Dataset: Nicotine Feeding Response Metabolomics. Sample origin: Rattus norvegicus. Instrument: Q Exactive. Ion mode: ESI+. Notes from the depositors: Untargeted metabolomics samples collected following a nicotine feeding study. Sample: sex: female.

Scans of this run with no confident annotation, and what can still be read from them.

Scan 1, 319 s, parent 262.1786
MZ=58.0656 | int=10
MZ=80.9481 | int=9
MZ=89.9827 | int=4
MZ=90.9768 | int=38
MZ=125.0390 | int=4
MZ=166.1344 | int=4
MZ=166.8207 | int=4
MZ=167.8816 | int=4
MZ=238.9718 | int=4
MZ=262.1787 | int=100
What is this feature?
Reads as inorganic or metal-containing ion. A better scan would help confirm this.

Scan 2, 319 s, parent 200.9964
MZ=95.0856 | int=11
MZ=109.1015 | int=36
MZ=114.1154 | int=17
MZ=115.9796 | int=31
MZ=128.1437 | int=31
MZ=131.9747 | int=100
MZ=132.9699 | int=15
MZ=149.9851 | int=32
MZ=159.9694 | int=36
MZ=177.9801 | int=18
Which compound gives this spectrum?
Reads as inorganic or metal-containing ion.

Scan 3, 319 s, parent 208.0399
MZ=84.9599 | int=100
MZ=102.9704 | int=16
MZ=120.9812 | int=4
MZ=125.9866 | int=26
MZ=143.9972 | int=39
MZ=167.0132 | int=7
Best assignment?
Probably not a sample metabolite as such: calcium adduct ion, CaC7H10N3O2+.

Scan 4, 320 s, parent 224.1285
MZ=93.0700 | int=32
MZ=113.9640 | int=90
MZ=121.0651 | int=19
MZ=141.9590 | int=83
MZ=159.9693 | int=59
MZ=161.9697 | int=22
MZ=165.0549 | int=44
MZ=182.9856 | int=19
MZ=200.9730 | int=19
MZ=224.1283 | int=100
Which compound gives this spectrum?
Ion formula probably C12H18NO3+. This spectrum alone may not be enough to confirm it. Some main peaks are unassigned, so the spectrum may be mixed.

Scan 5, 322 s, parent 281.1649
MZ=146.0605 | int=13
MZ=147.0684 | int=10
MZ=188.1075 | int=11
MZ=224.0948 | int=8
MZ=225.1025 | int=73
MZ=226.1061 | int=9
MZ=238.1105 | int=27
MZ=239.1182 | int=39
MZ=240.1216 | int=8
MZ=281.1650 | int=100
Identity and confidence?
Ion formula probably C18H21N2O+.
Peak formulas, by exact mass: 146.0605 C9H8NO+; 147.0684 C9H9NO+•; 188.1075 C12H14NO+ (loss of C6H7N); 224.0948 C14H12N2O+•; 225.1025 C14H13N2O+ (loss of C4H8); 238.1105 C15H14N2O+•; 239.1182 C15H15N2O+ (loss of C3H6); 281.1650 C18H21N2O+ precursor

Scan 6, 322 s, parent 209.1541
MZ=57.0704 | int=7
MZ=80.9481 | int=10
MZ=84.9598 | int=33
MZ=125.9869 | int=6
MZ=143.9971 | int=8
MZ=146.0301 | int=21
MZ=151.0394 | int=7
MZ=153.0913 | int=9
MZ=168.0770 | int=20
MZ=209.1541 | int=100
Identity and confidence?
Composition C13H21O2+; not identified further. A better scan would help confirm this.

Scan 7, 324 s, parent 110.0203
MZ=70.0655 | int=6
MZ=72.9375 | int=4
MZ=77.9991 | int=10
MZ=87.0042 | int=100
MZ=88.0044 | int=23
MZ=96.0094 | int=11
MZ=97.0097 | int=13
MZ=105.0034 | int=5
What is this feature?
Probably not a sample metabolite as such: magnesium adduct ion, MgC2H4N3O+.

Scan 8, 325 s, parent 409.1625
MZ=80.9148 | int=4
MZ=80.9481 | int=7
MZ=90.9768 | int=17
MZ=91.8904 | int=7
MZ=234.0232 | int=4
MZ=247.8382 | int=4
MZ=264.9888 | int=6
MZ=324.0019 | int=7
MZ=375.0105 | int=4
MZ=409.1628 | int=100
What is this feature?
Ion formula probably C22H26NaO6+. A better scan would help confirm this.

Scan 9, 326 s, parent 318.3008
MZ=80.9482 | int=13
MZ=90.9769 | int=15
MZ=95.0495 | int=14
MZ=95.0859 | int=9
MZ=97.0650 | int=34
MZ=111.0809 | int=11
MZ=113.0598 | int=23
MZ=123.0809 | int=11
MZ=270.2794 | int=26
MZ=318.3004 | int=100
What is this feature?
Ion formula probably C18H40NO3+.
Peak formulas, by exact mass: 95.0495 C6H7O+; 95.0859 C7H11+; 97.0650 C6H9O+; 111.0809 C7H11O+; 113.0598 C6H9O2+; 123.0809 C8H11O+; 270.2794 C17H36NO+ (loss of CH4O2); 318.3004 C18H40NO3+ precursor

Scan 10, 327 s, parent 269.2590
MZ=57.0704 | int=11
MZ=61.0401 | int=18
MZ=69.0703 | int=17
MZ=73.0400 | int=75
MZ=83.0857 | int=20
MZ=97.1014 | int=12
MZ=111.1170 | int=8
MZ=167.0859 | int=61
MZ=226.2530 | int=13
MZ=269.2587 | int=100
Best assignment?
Ion formula probably C16H33N2O+. A better scan would help confirm this.
Peak formulas, by exact mass: 57.0704 C4H9+; 69.0703 C5H9+; 73.0400 C2H5N2O+; 83.0857 C6H11+; 97.1014 C7H13+; 111.1170 C8H15+; 226.2530 C15H32N+ (loss of HNCO); 269.2587 C16H33N2O+ precursor

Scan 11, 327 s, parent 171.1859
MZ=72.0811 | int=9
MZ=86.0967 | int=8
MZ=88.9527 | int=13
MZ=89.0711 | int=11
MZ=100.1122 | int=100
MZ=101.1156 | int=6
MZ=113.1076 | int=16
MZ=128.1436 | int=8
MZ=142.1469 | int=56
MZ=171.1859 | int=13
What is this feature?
C10H23N2+; most likely C10H22N2 as [M+H]+. No structure assigned.
Peak formulas, by exact mass: 72.0811 C4H10N+ (loss of C6H13N); 86.0967 C5H12N+ (loss of C5H11N); 100.1122 C6H14N+ (loss of C4H9N); 113.1076 C6H13N2+ (loss of C4H10); 128.1436 C8H18N+ (loss of C2H5N); 171.1859 C10H23N2+ precursor
Ranked candidates for C10H22N2 [M+H]+: N,N,N',N'-tetraethylethene-1,2-diamine, CCN(C=CN(CC)CC)CC, p=15%; something else, p=85%

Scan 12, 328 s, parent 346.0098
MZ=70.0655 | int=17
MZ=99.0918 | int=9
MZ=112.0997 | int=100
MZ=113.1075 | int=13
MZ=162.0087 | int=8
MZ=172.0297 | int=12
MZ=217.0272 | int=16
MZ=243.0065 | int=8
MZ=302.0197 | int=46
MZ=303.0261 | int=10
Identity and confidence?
Precursor loses CO2 to 302.0197. Fragments with one fitting formula: 113.1075 C6H13N2+, 99.0918 C5H11N2+, 70.0655 C4H8N+.

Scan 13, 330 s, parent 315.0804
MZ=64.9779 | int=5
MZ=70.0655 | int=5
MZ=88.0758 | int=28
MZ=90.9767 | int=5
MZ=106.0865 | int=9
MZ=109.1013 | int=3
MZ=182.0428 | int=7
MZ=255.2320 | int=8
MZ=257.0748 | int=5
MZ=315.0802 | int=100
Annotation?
[M+Na]+ of C10H16N2O8, probably EDTA, O=C(O)CN(CCN(CC(=O)O)CC(=O)O)CC(=O)O. Likely class: Carboxylic acids and derivatives.
Peak formulas, by exact mass: 70.0655 C4H8N+; 88.0758 C4H10NO+; 106.0865 C4H12NO2+; 109.1013 C8H13+; 182.0428 C6H9NNaO4+; 257.0748 C8H14N2NaO6+ (loss of C2H2O2); 315.0802 C10H16N2NaO8+ precursor
Ranked candidates for C10H16N2O8 [M+Na]+: EDTA, O=C(O)CN(CCN(CC(=O)O)CC(=O)O)CC(=O)O, p=79%; O=CC(O)N(CCN(CC(=O)O)CC(=O)O)CC(=O)O, p=6%; C=C(OO)N(CCN(CC(=O)O)CC(=O)O)C(=C)OO, p=4%; something else, p=11%

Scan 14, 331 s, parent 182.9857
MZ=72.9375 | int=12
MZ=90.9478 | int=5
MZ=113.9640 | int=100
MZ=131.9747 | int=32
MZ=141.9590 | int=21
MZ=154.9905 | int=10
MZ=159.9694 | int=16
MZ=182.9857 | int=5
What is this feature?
Reads as inorganic or metal-containing ion.

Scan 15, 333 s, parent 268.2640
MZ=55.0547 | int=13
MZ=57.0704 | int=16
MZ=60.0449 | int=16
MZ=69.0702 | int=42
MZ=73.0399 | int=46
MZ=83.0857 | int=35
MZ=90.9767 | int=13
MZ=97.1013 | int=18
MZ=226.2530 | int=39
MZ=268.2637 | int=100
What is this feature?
Ion formula probably C17H34NO+. This spectrum alone may not be enough to confirm it.
Peak formulas, by exact mass: 55.0547 C4H7+; 57.0704 C4H9+; 60.0449 C2H6NO+; 69.0702 C5H9+; 83.0857 C6H11+; 97.1013 C7H13+; 226.2530 C15H32N+ (loss of C2H2O); 268.2637 C17H34NO+ precursor
Ranked candidates: CCCCCCCCCCCCCC(O)CNC(C)=O as [M+H-H2O]+ (in silico), p=5%; CCCCCCCCCCCCC(O)C(C)NC(C)=O as [M+H-H2O]+ (in silico), p=3%; N-[(E)-pentadec-2-enyl]acetamide, CCCCCCCCCCCCC=CCNC(C)=O as [M+H]+, p=3%; something else, p=89%

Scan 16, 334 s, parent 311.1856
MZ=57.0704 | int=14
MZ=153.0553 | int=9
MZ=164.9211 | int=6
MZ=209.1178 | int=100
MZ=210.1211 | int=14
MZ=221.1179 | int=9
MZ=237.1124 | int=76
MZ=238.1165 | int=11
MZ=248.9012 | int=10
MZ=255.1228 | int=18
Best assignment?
C17H27O5+; most likely C17H26O5 as [M+H]+. No structure assigned.
Peak formulas, by exact mass: 57.0704 C4H9+; 153.0553 C8H9O3+; 209.1178 C12H17O3+; 221.1179 C13H17O3+ (loss of C4H10O2); 237.1124 C13H17O4+ (loss of C4H10O); 255.1228 C13H19O5+ (loss of C4H8)

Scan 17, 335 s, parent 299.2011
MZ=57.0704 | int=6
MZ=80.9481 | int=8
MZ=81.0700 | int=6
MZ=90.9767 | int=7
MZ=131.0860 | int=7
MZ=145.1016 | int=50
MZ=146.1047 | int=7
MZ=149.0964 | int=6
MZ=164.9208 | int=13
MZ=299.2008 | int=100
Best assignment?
Ion formula probably C20H27O2+.
Peak formulas, by exact mass: 57.0704 C4H9+; 81.0700 C6H9+; 131.0860 C10H11+; 145.1016 C11H13+; 149.0964 C10H13O+; 299.2008 C20H27O2+ precursor
Ranked candidates for C20H26O2 [M+H]+: COC1=CC2=CCC3C(CCC4(C)C(=O)C5CC5C34)C2CC1, p=14%; CC12CCC3C(CCC4=CC(=O)C5CC5C43C)C1CCC2=O, p=7%; C=C1CC2C3CC=C4C=C(O)CCC4(C)C3CCC2(C)C1=O, p=7%; something else, p=72%

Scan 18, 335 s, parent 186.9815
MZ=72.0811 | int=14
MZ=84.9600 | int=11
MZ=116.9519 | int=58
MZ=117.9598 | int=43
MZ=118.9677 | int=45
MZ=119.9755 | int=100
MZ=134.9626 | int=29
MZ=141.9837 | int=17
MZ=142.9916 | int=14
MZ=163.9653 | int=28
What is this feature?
Reads as inorganic or metal-containing ion.

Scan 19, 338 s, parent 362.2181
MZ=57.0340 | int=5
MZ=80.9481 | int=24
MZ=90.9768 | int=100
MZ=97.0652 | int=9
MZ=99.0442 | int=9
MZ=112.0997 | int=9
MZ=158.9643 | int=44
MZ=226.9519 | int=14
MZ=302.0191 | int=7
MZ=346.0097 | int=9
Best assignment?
Ion formula probably C17H32NO7+. A better scan would help confirm this. Some main peaks are unassigned, so the spectrum may be mixed.

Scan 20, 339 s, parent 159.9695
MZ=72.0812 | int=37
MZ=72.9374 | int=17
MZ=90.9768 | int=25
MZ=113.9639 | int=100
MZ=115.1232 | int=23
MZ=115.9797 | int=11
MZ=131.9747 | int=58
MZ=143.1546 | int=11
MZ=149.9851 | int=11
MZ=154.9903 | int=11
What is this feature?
Reads as inorganic or metal-containing ion.

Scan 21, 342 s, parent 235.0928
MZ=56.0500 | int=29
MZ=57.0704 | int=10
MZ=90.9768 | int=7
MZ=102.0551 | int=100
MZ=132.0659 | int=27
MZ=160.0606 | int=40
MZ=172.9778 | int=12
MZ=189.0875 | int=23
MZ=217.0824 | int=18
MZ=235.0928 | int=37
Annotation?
[M+H]+ of C8H14N2O6; best candidate, uncertain: Ethylenediaminetriacetic acid, O=C(O)CNCCN(CC(=O)O)CC(=O)O. Likely class: Carboxylic acids and derivatives.
Peak formulas, by exact mass: 56.0500 C3H6N+; 57.0704 C4H9+; 102.0551 C4H8NO2+; 132.0659 C5H10NO3+; 160.0606 C6H10NO4+ (loss of C2H5NO2); 189.0875 C7H13N2O4+ (loss of CH2O2); 217.0824 C8H13N2O5+ (loss of H2O); 235.0928 C8H15N2O6+ precursor
Ranked candidates for C8H14N2O6 [M+H]+: Ethylenediaminetriacetic acid, O=C(O)CNCCN(CC(=O)O)CC(=O)O, p=69%; something else, p=31%

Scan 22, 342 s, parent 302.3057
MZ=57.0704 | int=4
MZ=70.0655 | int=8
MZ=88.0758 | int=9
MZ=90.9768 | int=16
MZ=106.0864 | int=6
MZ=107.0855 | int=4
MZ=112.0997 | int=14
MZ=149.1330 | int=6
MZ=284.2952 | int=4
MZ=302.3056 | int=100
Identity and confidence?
Composition C18H40NO2+; not identified further.
Peak formulas, by exact mass: 57.0704 C4H9+; 107.0855 C8H11+; 149.1330 C11H17+; 284.2952 C18H38NO+ (loss of H2O); 302.3056 C18H40NO2+ precursor

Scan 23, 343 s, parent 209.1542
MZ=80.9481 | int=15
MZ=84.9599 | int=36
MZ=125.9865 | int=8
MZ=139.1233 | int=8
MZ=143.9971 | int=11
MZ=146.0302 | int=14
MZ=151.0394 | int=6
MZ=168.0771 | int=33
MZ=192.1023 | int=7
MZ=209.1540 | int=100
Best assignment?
Ion formula probably C13H21O2+. This spectrum alone may not be enough to confirm it. Some main peaks are unassigned, so the spectrum may be mixed.

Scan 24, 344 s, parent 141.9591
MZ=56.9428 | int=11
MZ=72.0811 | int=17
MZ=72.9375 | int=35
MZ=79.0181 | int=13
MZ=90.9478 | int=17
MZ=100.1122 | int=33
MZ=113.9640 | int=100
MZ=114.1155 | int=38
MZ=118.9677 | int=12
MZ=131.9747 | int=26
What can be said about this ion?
Reads as inorganic or metal-containing ion. A better scan would help confirm this.

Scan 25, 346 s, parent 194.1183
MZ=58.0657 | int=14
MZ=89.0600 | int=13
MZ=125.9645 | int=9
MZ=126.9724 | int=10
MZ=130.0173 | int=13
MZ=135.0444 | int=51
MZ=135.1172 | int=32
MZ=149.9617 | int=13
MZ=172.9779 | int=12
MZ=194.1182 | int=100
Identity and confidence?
C11H16NO2+; most likely C11H15NO2 as [M+H]+. No structure assigned. A better scan would help confirm this.
Peak formulas, by exact mass: 58.0657 C3H8N+; 135.0444 C8H7O2+ (loss of C3H9N); 135.1172 C10H15+ (loss of CHNO2); 194.1182 C11H16NO2+ precursor

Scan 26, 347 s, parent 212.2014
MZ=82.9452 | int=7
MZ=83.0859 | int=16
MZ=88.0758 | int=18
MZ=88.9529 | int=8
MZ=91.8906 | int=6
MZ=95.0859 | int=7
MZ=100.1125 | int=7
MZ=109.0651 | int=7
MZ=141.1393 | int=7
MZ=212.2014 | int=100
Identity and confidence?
Ion formula probably C13H26NO+.

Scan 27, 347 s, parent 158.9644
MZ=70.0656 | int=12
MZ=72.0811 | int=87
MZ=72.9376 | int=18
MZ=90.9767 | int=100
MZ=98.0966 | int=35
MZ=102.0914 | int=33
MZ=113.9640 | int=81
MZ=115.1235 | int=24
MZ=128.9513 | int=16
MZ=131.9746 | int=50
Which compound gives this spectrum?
Reads as inorganic or metal-containing ion.

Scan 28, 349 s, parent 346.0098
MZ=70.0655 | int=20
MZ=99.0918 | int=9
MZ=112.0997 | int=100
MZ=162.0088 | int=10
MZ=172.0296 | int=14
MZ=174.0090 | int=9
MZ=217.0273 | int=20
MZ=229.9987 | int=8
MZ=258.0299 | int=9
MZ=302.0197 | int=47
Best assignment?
Precursor loses CO2 to 302.0197. Fragments with one fitting formula: 99.0918 C5H11N2+, 70.0655 C4H8N+.

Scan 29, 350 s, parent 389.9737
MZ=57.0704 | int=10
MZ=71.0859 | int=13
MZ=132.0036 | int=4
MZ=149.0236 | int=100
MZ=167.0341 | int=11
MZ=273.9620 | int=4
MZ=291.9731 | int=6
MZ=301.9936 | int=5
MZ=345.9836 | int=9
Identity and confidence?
Fragments with one fitting formula: 71.0859 C5H11+, 57.0704 C4H9+.

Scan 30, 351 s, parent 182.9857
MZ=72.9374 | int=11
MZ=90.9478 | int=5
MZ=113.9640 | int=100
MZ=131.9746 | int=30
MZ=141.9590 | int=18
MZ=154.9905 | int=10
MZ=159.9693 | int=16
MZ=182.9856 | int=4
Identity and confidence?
Reads as inorganic or metal-containing ion.
